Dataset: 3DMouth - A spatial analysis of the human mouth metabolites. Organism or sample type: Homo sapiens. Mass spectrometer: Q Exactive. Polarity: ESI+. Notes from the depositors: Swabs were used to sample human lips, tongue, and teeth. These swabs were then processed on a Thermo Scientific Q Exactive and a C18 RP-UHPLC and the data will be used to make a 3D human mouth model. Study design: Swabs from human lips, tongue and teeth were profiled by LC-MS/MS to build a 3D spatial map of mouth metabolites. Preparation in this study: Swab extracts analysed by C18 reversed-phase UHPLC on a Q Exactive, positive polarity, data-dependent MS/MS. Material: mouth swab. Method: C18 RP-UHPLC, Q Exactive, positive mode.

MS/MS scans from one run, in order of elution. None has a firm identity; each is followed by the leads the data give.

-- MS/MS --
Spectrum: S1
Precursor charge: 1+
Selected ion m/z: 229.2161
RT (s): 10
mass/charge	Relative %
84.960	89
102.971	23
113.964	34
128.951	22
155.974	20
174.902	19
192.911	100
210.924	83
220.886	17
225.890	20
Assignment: Ion formula probably C14H29O2+. A better scan would help confirm this. Some main peaks are unassigned, so the spectrum may be mixed.

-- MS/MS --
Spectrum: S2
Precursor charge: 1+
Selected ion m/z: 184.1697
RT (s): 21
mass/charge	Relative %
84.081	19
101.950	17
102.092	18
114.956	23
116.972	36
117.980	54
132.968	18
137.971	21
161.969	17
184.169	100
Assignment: Ion formula probably C11H22NO+. Some main peaks are unassigned, so the spectrum may be mixed.

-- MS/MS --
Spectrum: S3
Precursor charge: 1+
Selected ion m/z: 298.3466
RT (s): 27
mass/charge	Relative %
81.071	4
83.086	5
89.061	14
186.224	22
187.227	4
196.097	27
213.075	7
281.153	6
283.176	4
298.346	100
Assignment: Ion formula probably C20H44N+.
